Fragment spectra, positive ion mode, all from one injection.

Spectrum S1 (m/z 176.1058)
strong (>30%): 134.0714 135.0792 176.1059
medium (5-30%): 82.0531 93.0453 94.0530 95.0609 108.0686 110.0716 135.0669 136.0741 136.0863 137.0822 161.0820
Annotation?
Small ions: 134.0714 C7H8N3+, 110.0716 C5H8N3+. Formula: undetermined. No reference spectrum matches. Elutes at 363 s.

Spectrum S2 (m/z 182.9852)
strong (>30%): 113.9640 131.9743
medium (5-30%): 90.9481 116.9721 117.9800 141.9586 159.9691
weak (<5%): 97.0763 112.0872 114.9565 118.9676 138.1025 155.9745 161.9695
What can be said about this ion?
Reads as inorganic or metal-containing ion. Confidence 0.80. Elutes at 362 s.

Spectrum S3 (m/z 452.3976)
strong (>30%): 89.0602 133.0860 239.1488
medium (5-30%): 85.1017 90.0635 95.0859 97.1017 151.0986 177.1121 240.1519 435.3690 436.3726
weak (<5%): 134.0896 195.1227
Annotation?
Small ions: 133.0860 C6H13O3+, 97.1017 C7H13+, 95.0859 C7H11+, 89.0602 C4H9O2+, 85.1017 C6H13+. Commonly read as 133.0860 (polyethylene glycol unit), 89.0602 (polyethylene glycol unit), though other structures fit. Formula: undetermined. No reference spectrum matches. Elutes at 343 s.

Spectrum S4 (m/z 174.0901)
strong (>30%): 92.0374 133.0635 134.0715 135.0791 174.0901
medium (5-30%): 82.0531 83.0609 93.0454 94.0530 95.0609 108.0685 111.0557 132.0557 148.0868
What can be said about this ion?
Small ions: 134.0715 C7H8N3+, 132.0557 C7H6N3+. Formula: undetermined. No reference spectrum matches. Elutes at 357 s.

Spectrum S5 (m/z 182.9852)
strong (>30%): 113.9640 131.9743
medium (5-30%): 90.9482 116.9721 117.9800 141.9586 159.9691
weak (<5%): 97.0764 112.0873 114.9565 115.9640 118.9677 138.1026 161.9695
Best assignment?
Reads as inorganic or metal-containing ion. Confidence 0.80. Elutes at 367 s.

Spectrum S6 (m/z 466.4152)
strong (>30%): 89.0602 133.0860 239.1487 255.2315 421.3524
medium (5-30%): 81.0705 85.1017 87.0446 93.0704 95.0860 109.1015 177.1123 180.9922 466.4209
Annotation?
Small ions: 133.0860 C6H13O3+, 109.1015 C8H13+, 95.0860 C7H11+, 93.0704 C7H9+, 89.0602 C4H9O2+, 87.0446 C4H7O2+, 85.1017 C6H13+, 81.0705 C6H9+. Commonly read as 133.0860 (polyethylene glycol unit), 89.0602 (polyethylene glycol unit), though other structures fit. Formula: undetermined. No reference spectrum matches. Elutes at 341 s.

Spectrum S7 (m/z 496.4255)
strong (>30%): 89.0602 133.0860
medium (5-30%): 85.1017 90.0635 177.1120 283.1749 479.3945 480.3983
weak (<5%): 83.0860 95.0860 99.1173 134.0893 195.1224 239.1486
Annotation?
Small ions: 133.0860 C6H13O3+, 89.0602 C4H9O2+, 85.1017 C6H13+. Commonly read as 133.0860 (polyethylene glycol unit), 89.0602 (polyethylene glycol unit), though other structures fit. Formula: undetermined. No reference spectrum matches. Elutes at 341 s.

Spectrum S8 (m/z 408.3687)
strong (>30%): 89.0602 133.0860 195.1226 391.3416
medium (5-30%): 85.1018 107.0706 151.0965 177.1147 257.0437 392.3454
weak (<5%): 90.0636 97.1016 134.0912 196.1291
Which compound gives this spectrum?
[M+NH4]+ of C22H46O5; a weak lead is 2-[2-[2-(2-tetradecoxyethoxy)ethoxy]ethoxy]ethanol, CCCCCCCCCCCCCCOCCOCCOCCOCCO or something close to it. Likely class: Organooxygen compounds. Confidence 0.69. Elutes at 357 s.
Peak formulas, by exact mass: 85.1018 C6H13+ | 107.0706 C4H11O3+ | 151.0965 C6H15O4+ | 195.1226 C8H19O5+ | 391.3416 C22H47O5+ (NH3 lost)
Ranked candidates for C22H46O5 [M+NH4]+: 0.69 2-[2-[2-(2-tetradecoxyethoxy)ethoxy]ethoxy]ethanol, CCCCCCCCCCCCCCOCCOCCOCCOCCO | 0.31 other

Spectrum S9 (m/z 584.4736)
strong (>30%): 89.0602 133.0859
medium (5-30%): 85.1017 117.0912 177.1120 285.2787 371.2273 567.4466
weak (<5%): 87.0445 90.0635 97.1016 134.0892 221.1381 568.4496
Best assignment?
[M+NH4]+ of C30H62O9; a weak lead is CCCCCCCCCCCCCCOCCOCCOCCOCCOCCOCCOCCOCCO or something close to it. Likely class: Organooxygen compounds. Confidence 0.65. Elutes at 346 s.
Peak formulas, by exact mass: 85.1017 C6H13+ | 87.0445 C4H7O2+ | 89.0602 C4H9O2+ | 97.1016 C7H13+ | 117.0912 C6H13O2+ | 133.0859 C6H13O3+ | 177.1120 C8H17O4+ | 285.2787 C18H37O2+ | 371.2273 C16H35O9+ | 567.4466 C30H63O9+ (NH3 lost)
Ranked candidates for C30H62O9 [M+NH4]+: 0.65 CCCCCCCCCCCCCCOCCOCCOCCOCCOCCOCCOCCOCCO | 0.35 other

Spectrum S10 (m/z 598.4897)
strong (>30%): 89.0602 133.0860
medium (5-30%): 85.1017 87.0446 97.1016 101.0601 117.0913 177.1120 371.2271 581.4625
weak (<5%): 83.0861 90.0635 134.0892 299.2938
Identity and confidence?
[M+NH4]+ of C31H64O9; a weak lead is CCCCCCCCCCCCCCCOCCOCCOCCOCCOCCOCCOCCOCCO or something close to it. Likely class: Organooxygen compounds. Confidence 0.67. Elutes at 353 s.
Peak formulas, by exact mass: 83.0861 C6H11+ | 85.1017 C6H13+ | 87.0446 C4H7O2+ | 97.1016 C7H13+ | 101.0601 C5H9O2+ | 117.0913 C6H13O2+ | 299.2938 C19H39O2+ | 371.2271 C16H35O9+ | 581.4625 C31H65O9+ (NH3 lost)
Ranked candidates for C31H64O9 [M+NH4]+: 0.67 CCCCCCCCCCCCCCCOCCOCCOCCOCCOCCOCCOCCOCCO | 0.33 other

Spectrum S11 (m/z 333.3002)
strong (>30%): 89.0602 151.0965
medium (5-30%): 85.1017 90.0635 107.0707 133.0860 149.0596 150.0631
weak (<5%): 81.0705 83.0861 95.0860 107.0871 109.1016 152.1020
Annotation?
[M+H]+ of C19H40O4; a weak lead is 2-[2-(2-tridecoxyethoxy)ethoxy]ethanol, CCCCCCCCCCCCCOCCOCCOCCO or something close to it. Likely class: Organooxygen compounds. Confidence 0.61. Elutes at 341 s.
Peak formulas, by exact mass: 85.1017 C6H13+ | 107.0707 C4H11O3+ | 151.0965 C6H15O4+
Ranked candidates for C19H40O4 [M+H]+: 0.61 2-[2-(2-tridecoxyethoxy)ethoxy]ethanol, CCCCCCCCCCCCCOCCOCCOCCO | 0.04 2-[2-[2-(11-methyldodecoxy)ethoxy]ethoxy]ethanol, CC(C)CCCCCCCCCCOCCOCCOCCO | 0.35 other

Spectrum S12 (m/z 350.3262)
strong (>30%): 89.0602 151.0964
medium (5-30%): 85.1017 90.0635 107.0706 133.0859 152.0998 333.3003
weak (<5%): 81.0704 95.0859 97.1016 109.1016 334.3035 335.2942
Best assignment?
[M+NH4]+ of C19H40O4; a weak lead is 2-[2-(2-tridecoxyethoxy)ethoxy]ethanol, CCCCCCCCCCCCCOCCOCCOCCO or something close to it. Likely class: Organooxygen compounds. Confidence 0.56. Elutes at 341 s.
Peak formulas, by exact mass: 85.1017 C6H13+ | 107.0706 C4H11O3+ | 151.0964 C6H15O4+ | 333.3003 C19H41O4+ (NH3 lost)
Ranked candidates for C19H40O4 [M+NH4]+: 0.56 2-[2-(2-tridecoxyethoxy)ethoxy]ethanol, CCCCCCCCCCCCCOCCOCCOCCO | 0.07 2-[2-[2-(11-methyldodecoxy)ethoxy]ethoxy]ethanol, CC(C)CCCCCCCCCCOCCOCCOCCO | 0.37 other

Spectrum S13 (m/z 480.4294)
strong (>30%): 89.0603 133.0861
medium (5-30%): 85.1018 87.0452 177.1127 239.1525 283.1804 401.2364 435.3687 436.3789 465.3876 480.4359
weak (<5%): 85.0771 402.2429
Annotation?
Small ions: 133.0861 C6H13O3+, 89.0603 C4H9O2+, 85.1018 C6H13+. Commonly read as 133.0861 (polyethylene glycol unit), 89.0603 (polyethylene glycol unit), though other structures fit. Formula: undetermined. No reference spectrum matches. Elutes at 358 s.

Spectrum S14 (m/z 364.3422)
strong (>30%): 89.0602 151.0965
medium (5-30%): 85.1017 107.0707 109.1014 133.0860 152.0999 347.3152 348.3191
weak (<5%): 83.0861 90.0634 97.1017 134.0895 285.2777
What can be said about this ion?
[M+NH4]+ of C20H42O4; a weak lead is 2-[2-(2-tetradecoxyethoxy)ethoxy]ethanol, CCCCCCCCCCCCCCOCCOCCOCCO or something close to it. Likely class: Organooxygen compounds. Confidence 0.61. Elutes at 355 s.
Peak formulas, by exact mass: 85.1017 C6H13+ | 107.0707 C4H11O3+ | 109.1014 C8H13+ | 151.0965 C6H15O4+ | 347.3152 C20H43O4+ (NH3 lost)
Ranked candidates for C20H42O4 [M+NH4]+: 0.61 2-[2-(2-tetradecoxyethoxy)ethoxy]ethanol, CCCCCCCCCCCCCCOCCOCCOCCO | 0.39 other

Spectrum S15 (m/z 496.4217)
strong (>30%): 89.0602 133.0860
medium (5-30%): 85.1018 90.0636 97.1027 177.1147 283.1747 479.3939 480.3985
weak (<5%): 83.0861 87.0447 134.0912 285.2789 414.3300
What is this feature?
[M+NH4]+ of C26H54O7; a weak lead is 3,6,9,12,15,18-Hexaoxadotriacontan-1-ol, CCCCCCCCCCCCCCOCCOCCOCCOCCOCCOCCO or something close to it. Likely class: Organooxygen compounds. Confidence 0.59. Elutes at 360 s.
Peak formulas, by exact mass: 85.1018 C6H13+ | 283.1747 C12H27O7+ | 479.3939 C26H55O7+ (NH3 lost)
Ranked candidates for C26H54O7 [M+NH4]+: 0.59 3,6,9,12,15,18-Hexaoxadotriacontan-1-ol, CCCCCCCCCCCCCCOCCOCCOCCOCCOCCOCCO | 0.41 other

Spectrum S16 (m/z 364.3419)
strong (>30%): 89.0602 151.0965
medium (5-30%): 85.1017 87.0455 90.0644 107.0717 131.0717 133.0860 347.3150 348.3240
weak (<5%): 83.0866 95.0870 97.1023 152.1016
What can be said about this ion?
[M+NH4]+ of C20H42O4; a weak lead is 2-[2-(2-tetradecoxyethoxy)ethoxy]ethanol, CCCCCCCCCCCCCCOCCOCCOCCO or something close to it. Likely class: Organooxygen compounds. Confidence 0.60. Elutes at 361 s.
Peak formulas, by exact mass: 83.0866 C6H11+ | 85.1017 C6H13+ | 151.0965 C6H15O4+ | 347.3150 C20H43O4+ (NH3 lost)
Ranked candidates for C20H42O4 [M+NH4]+: 0.60 2-[2-(2-tetradecoxyethoxy)ethoxy]ethanol, CCCCCCCCCCCCCCOCCOCCOCCO | 0.40 other

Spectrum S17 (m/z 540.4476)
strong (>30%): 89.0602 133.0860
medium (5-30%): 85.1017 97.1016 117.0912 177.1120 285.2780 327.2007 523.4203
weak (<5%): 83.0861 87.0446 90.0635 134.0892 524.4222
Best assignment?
[M+NH4]+ of C28H58O8; a weak lead is CCCCCCCCCCCCCCOCCOCCOCCOCCOCCOCCOCCO or something close to it. Likely class: Organooxygen compounds. Confidence 0.53. Elutes at 348 s.
Peak formulas, by exact mass: 85.1017 C6H13+ | 87.0446 C4H7O2+ | 97.1016 C7H13+ | 117.0912 C6H13O2+ | 327.2007 C14H31O8+ | 523.4203 C28H59O8+ (NH3 lost)
Ranked candidates for C28H58O8 [M+NH4]+: 0.53 CCCCCCCCCCCCCCOCCOCCOCCOCCOCCOCCOCCO | 0.47 other

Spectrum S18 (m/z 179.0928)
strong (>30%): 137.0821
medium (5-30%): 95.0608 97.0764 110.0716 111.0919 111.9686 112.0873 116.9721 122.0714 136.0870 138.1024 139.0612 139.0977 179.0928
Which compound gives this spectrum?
Likely formula C8H10N4O ([M+H]+, ion C8H11N4O+). Confidence 0.83. Elutes at 362 s.
Peak formulas, by exact mass: 95.0608 C5H7N2+ (C3H4N2O lost) | 97.0764 C5H9N2+ (C3H2N2O lost) | 110.0716 C5H8N3+ (C3H3NO lost) | 111.0919 C6H11N2+ (C2N2O lost) | 112.0873 C5H10N3+ (C3HNO lost) | 122.0714 C6H8N3+ (C2H3NO lost) | 136.0870 C7H10N3+ (HNCO lost) | 137.0821 C6H9N4+ (C2H2O lost) | 139.0612 C5H7N4O+ (C3H4 lost) | 179.0928 C8H11N4O+ precursor

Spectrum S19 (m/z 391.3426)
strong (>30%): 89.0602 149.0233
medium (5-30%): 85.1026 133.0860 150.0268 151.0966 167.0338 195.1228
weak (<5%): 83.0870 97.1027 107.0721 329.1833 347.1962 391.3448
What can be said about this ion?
The ion is C22H47O5+. May be an in-source fragment. Elutes at 360 s.

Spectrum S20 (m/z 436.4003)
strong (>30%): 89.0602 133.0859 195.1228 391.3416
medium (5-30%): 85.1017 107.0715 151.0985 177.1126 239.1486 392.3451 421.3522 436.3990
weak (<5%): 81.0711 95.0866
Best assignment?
[M+NH4]+ of C24H50O5; a weak lead is 2-[2-[2-(2-hexadecoxyethoxy)ethoxy]ethoxy]ethanol, CCCCCCCCCCCCCCCCOCCOCCOCCOCCO or something close to it. Confidence 0.51. Elutes at 357 s.
Peak formulas, by exact mass: 85.1017 C6H13+ | 95.0866 C7H11+ | 195.1228 C8H19O5+ | 391.3416 C22H47O5+ (C2H7N lost) | 436.3990 C24H54NO5+ precursor
Ranked candidates for C24H50O5 [M+NH4]+: 0.51 2-[2-[2-(2-hexadecoxyethoxy)ethoxy]ethoxy]ethanol, CCCCCCCCCCCCCCCCOCCOCCOCCOCCO | 0.49 other

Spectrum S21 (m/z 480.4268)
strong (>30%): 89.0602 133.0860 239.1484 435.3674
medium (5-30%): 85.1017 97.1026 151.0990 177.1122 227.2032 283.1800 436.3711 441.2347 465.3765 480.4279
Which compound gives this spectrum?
[M+NH4]+ of C26H54O6; a weak lead is 2-[2-[2-[2-(2-hexadecoxyethoxy)ethoxy]ethoxy]ethoxy]ethanol, CCCCCCCCCCCCCCCCOCCOCCOCCOCCOCCO or something close to it. Confidence 0.57. Elutes at 364 s.
Peak formulas, by exact mass: 85.1017 C6H13+ | 239.1484 C10H23O6+ | 435.3674 C24H51O6+ (C2H7N lost) | 480.4279 C26H58NO6+ precursor
Ranked candidates for C26H54O6 [M+NH4]+: 0.57 2-[2-[2-[2-(2-hexadecoxyethoxy)ethoxy]ethoxy]ethoxy]ethanol, CCCCCCCCCCCCCCCCOCCOCCOCCOCCOCCO | 0.43 other

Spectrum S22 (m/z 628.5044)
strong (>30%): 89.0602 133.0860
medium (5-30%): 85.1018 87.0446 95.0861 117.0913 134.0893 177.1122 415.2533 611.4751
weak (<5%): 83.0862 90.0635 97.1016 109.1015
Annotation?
Small ions: 133.0860 C6H13O3+, 117.0913 C6H13O2+, 95.0861 C7H11+, 89.0602 C4H9O2+, 87.0446 C4H7O2+, 85.1018 C6H13+. Commonly read as 133.0860 (polyethylene glycol unit), 89.0602 (polyethylene glycol unit), though other structures fit. Formula: undetermined. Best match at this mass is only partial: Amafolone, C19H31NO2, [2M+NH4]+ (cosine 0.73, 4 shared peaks). Elutes at 340 s.

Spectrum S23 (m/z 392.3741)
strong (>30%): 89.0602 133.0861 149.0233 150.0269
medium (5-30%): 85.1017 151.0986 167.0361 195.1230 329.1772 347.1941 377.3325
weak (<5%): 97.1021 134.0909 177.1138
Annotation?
Ion formula probably C22H50NO4+. Elutes at 357 s.

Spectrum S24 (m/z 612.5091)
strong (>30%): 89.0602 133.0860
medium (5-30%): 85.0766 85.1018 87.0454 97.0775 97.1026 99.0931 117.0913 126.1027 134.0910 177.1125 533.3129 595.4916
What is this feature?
Small ions: 133.0860 C6H13O3+, 126.1027 C6H12N3+, 117.0913 C6H13O2+, 89.0602 C4H9O2+, 85.1018 C6H13+, 85.0766 C4H9N2+. Commonly read as 133.0860 (polyethylene glycol unit), 89.0602 (polyethylene glycol unit), though other structures fit. Formula: undetermined. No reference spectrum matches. Elutes at 360 s.

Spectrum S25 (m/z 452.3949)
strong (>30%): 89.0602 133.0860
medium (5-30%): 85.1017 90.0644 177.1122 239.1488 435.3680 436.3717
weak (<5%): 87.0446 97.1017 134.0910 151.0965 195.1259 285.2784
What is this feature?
[M+NH4]+ of C24H50O6; a weak lead is CCCCCCCCCCCCCCOCCOCCOCCOCCOCCO or something close to it. Likely class: Organooxygen compounds. Confidence 0.55. Elutes at 361 s.
Peak formulas, by exact mass: 85.1017 C6H13+ | 87.0446 C4H7O2+ | 97.1017 C7H13+ | 239.1488 C10H23O6+ | 435.3680 C24H51O6+ (NH3 lost)
Ranked candidates for C24H50O6 [M+NH4]+: 0.55 CCCCCCCCCCCCCCOCCOCCOCCOCCOCCO | 0.45 other

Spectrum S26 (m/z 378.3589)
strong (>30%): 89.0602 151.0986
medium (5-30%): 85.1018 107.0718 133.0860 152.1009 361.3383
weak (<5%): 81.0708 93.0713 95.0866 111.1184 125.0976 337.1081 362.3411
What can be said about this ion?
Small ions: 133.0860 C6H13O3+, 89.0602 C4H9O2+, 85.1018 C6H13+. Commonly read as 133.0860 (polyethylene glycol unit), 89.0602 (polyethylene glycol unit), though other structures fit. Formula: undetermined. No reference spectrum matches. Elutes at 355 s.

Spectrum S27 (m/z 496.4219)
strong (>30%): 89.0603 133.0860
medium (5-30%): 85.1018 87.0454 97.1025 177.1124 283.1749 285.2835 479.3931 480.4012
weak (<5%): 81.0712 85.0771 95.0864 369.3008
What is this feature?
[M+NH4]+ of C26H54O7; a weak lead is 3,6,9,12,15,18-Hexaoxadotriacontan-1-ol, CCCCCCCCCCCCCCOCCOCCOCCOCCOCCOCCO or something close to it. Likely class: Organooxygen compounds. Confidence 0.58. Elutes at 366 s.
Peak formulas, by exact mass: 85.1018 C6H13+ | 283.1749 C12H27O7+ | 479.3931 C26H55O7+ (NH3 lost)
Ranked candidates for C26H54O7 [M+NH4]+: 0.58 3,6,9,12,15,18-Hexaoxadotriacontan-1-ol, CCCCCCCCCCCCCCOCCOCCOCCOCCOCCOCCO | 0.42 other

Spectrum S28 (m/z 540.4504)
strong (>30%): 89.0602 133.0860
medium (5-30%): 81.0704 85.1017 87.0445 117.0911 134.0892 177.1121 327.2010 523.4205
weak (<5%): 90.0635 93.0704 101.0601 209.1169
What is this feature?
[M+NH4]+ of C28H58O8; a weak lead is CCCCCCCCCCCCCCOCCOCCOCCOCCOCCOCCOCCO or something close to it. Likely class: Organooxygen compounds. Confidence 0.52. Elutes at 343 s.
Peak formulas, by exact mass: 81.0704 C6H9+ | 85.1017 C6H13+ | 87.0445 C4H7O2+ | 93.0704 C7H9+ | 101.0601 C5H9O2+ | 117.0911 C6H13O2+ | 209.1169 C12H17O3+ | 327.2010 C14H31O8+ | 523.4205 C28H59O8+ (NH3 lost)
Ranked candidates for C28H58O8 [M+NH4]+: 0.52 CCCCCCCCCCCCCCOCCOCCOCCOCCOCCOCCOCCO | 0.48 other

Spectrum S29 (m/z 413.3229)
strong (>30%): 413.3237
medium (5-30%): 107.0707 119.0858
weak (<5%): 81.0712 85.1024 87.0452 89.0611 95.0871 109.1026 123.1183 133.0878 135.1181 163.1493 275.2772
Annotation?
Likely formula C22H46O5 ([M+Na]+, ion C22H46NaO5+). Another ion of the same compound would help confirm this. Confidence 0.88. Elutes at 359 s.
Peak formulas, by exact mass: 87.0452 C4H7O2+ | 107.0707 C4H11O3+ | 119.0858 C9H11+ | 163.1493 C12H19+ | 413.3237 C22H46NaO5+ precursor

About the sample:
Listed for the study as a whole: Homo sapiens, environmental samples
Mass spectrometer: Orbitrap (Q-Exactive)
Preparation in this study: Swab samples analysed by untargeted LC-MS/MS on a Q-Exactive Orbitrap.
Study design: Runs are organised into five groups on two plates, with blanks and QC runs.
Sample: material: swab
